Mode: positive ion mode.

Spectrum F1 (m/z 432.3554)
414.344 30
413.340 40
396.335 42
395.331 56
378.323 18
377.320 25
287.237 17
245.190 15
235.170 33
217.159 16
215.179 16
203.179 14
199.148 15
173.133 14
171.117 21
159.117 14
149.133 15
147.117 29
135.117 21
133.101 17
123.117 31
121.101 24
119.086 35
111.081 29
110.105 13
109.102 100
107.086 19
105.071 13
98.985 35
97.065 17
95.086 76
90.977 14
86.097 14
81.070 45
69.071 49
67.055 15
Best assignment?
Losses from the precursor: 2 H2O to 396.335. Small ions: 173.133 C13H17+, 171.117 C13H15+, 159.117 C12H15+, 149.133 C11H17+, 147.117 C11H15+, 135.117 C10H15+, 133.101 C10H13+, 123.117 C9H15+, 121.101 C9H13+, 119.086 C9H11+, 111.081 C7H11O+, 109.102 C8H13+, 107.086 C8H11+, 105.071 C8H9+, 97.065 C6H9O+, 95.086 C7H11+, 86.097 C5H12N+, 81.070 C6H9+, 69.071 C5H9+, 67.055 C5H7+. Eluted at 50.0 min.

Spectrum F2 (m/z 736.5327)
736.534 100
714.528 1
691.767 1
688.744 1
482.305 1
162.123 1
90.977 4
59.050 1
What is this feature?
Composition C40H75NNaO9+; not identified further. Another ion of the same compound would help confirm this. Eluted at 49.2 min.

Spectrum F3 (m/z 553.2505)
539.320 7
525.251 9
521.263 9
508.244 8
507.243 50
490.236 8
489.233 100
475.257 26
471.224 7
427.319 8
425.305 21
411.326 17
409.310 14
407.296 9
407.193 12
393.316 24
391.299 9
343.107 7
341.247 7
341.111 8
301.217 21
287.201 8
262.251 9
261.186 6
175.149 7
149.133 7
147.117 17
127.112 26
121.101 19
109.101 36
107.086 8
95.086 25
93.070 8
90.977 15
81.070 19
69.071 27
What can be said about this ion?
Losses from the precursor: C6H10O4 to 407.193. Small ions: 149.133 C11H17+, 147.117 C11H15+, 127.112 C8H15O+, 121.101 C9H13+, 109.101 C8H13+, 107.086 C8H11+, 95.086 C7H11+, 93.070 C7H9+, 81.070 C6H9+, 69.071 C5H9+. Eluted at 50.0 min.

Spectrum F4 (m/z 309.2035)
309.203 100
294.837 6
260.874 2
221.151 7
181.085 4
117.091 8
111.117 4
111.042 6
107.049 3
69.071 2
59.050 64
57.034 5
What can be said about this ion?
Tentatively 2,2,4-Trimethyl-1,3-pentadienol diisobutyrate, CC(C)C(=O)OCC(C)(C)C(OC(=O)C(C)C)C(C)C or a related isomer (C16H30O4, [M+Na]+). Estimated probability 0.61. Eluted at 49.1 min.
Peaks:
57.034: C3H5O+
59.050: C3H7O+
111.042: C4H8NaO2+
111.117: C8H15+
117.091: C6H13O2+
221.151: C12H22NaO2+
309.203: C16H30NaO4+ precursor
Possible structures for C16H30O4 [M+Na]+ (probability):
2,2,4-Trimethyl-1,3-pentadienol diisobutyrate, CC(C)C(=O)OCC(C)(C)C(OC(=O)C(C)C)C(C)C 0.30
none of these 0.70

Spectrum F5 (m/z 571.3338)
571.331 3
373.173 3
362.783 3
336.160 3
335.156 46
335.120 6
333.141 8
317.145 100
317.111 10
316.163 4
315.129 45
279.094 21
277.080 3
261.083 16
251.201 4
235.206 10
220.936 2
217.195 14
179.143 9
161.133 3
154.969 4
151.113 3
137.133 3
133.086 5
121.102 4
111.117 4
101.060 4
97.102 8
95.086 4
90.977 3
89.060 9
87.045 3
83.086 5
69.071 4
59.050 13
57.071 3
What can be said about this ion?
Small ions: 97.102 C7H13+, 89.060 C4H9O2+. Eluted at 49.4 min.

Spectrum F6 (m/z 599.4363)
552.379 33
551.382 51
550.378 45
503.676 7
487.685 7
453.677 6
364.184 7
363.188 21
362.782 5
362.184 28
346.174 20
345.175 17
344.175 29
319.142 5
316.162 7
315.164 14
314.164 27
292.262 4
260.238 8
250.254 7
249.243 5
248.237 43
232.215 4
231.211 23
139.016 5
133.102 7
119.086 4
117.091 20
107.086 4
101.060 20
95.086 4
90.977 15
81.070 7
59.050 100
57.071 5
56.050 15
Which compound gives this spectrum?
[M+H]+ of C30H62O11; probably PPG (10), CC(O)COC(C)COC(C)COC(C)COC(C)COC(C)COC(C)COC(C)COC(C)COC(C)CO or a near isomer. Eluted at 49.1 min.

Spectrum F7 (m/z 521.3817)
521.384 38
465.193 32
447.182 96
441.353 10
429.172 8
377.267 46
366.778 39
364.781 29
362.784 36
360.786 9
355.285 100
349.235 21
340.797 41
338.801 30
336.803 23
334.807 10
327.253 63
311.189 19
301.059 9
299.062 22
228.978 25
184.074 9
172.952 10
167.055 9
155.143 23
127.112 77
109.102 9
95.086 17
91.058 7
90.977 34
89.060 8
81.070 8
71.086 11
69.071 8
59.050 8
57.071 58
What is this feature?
Ion C29H54NaO6+, likely [M+Na]+ of C29H54O6; structure open. Eluted at 48.8 min.

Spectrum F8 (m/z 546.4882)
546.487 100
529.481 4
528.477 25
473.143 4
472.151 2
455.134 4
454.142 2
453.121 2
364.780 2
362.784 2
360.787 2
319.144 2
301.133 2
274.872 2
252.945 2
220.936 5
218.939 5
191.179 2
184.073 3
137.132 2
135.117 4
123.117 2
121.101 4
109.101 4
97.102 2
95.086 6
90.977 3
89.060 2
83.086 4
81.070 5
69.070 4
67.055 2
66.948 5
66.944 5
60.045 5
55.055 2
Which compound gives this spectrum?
Ion formula probably C35H64NO3+. Eluted at 49.5 min.

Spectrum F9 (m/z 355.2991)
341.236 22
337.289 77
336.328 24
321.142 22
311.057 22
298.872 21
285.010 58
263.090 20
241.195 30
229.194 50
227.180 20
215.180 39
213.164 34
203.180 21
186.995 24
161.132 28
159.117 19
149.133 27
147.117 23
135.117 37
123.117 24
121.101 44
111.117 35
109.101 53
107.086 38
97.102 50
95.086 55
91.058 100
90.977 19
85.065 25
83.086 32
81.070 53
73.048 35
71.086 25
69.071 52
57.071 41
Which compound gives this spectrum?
Ion formula probably C25H39O+. Estimated probability 0.57. Eluted at 49.9 min.
Peaks:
57.071: C4H9+
69.071: C5H9+
71.086: C5H11+
81.070: C6H9+
83.086: C6H11+
85.065: C5H9O+
95.086: C7H11+
97.102: C7H13+
107.086: C8H11+
109.101: C8H13+
111.117: C8H15+
121.101: C9H13+
123.117: C9H15+
135.117: C10H15+
147.117: C11H15+
149.133: C11H17+
159.117: C12H15+
161.132: C12H17+
203.180: C15H23+
213.164: C16H21+
215.180: C16H23+
227.180: C17H23+
241.195: C18H25+
337.289: C25H37+
Possible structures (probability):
CCC#CC(C)C1CCC2C3CC=C4CC(O)CCC4(C)C3CCC12C as [M+H]+ 0.06
CC(=O)CCC(C)C1CCC2C3CC=C4CC(O)CCC4(C)C3CCC12C as [M+H-H2O]+ 0.04
none of these 0.90

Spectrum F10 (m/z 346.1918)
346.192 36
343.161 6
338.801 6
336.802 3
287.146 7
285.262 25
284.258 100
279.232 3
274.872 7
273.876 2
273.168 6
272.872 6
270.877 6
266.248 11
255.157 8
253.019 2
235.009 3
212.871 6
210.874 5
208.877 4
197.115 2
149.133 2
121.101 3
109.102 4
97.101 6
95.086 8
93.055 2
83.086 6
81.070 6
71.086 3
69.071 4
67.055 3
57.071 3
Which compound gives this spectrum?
Small ions: 97.101 C7H13+, 95.086 C7H11+, 83.086 C6H11+, 81.070 C6H9+. Eluted at 49.5 min.

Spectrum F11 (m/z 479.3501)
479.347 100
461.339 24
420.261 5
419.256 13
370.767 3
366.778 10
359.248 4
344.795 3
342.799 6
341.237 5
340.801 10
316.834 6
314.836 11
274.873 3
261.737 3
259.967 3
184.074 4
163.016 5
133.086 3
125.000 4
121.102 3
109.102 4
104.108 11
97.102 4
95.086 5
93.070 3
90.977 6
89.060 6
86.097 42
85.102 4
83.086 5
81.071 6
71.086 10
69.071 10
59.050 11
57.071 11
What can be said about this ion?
Small ions: 109.102 C8H13+, 104.108 C5H14NO+, 97.102 C7H13+, 95.086 C7H11+, 93.070 C7H9+, 89.060 C4H9O2+, 86.097 C5H12N+, 85.102 C6H13+, 81.071 C6H9+, 71.086 C5H11+, 69.071 C5H9+. Possible markers: 104.108 (choline). Eluted at 49.6 min.

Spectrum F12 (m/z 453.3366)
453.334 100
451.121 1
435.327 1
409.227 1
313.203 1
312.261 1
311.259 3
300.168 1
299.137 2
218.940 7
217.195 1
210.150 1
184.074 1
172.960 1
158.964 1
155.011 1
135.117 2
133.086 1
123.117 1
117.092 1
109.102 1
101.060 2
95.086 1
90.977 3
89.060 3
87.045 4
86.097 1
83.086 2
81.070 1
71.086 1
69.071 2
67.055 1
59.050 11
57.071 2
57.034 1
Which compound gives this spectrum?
Small ions: 135.117 C10H15+, 133.086 C6H13O3+, 123.117 C9H15+, 117.092 C6H13O2+, 109.102 C8H13+, 101.060 C5H9O2+, 95.086 C7H11+, 89.060 C4H9O2+, 87.045 C4H7O2+, 86.097 C5H12N+, 83.086 C6H11+, 81.070 C6H9+, 71.086 C5H11+, 69.071 C5H9+, 57.071 C4H9+. Possible markers: 89.060 (polyethylene glycol unit). Eluted at 49.7 min.

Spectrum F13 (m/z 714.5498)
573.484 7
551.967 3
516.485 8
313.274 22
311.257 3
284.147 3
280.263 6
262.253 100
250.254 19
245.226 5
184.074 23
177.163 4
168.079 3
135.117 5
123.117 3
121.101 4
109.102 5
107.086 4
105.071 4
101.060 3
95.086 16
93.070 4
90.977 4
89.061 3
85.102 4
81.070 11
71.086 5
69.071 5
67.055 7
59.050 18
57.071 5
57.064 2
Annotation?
Tentatively the lipid HexCer 34:2;O3 (C40H75NO9, [M+H]+). Estimated probability 0.69. Eluted at 49.7 min.
Peaks:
57.071: C4H9+
59.050: C3H7O+
67.055: C5H7+
69.071: C5H9+
71.086: C5H11+
81.070: C6H9+
85.102: C6H13+
95.086: C7H11+
109.102: C8H13+
135.117: C10H15+
184.074: C9H12O4+•
245.226: C18H29+
250.254: C17H32N+
262.253: C18H32N+
313.274: C19H37O3+

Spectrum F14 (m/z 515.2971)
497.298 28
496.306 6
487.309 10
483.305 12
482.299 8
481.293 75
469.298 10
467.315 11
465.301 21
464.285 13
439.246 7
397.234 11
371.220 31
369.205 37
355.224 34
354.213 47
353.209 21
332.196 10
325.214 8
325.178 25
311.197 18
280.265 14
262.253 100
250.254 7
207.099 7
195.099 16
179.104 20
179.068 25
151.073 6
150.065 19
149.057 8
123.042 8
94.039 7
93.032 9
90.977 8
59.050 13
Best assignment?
Unassigned. Eluted at 49.9 min.

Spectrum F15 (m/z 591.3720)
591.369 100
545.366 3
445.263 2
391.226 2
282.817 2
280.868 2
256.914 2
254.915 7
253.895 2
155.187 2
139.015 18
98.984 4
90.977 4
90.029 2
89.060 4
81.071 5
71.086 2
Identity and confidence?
Small ions: 89.060 C4H9O2+, 81.071 C6H9+. Possible markers: 89.060 (polyethylene glycol unit). Eluted at 49.6 min.

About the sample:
Organism or sample type: Bathymodiolus azoricus
Mass spectrometer: Q Exactive
Study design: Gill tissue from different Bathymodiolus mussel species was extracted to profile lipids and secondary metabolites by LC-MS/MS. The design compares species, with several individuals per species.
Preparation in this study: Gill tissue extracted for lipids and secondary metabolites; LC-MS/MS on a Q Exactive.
Material: gill tissue
Study: Bathymodiolus comp
Keywords: metabolomics
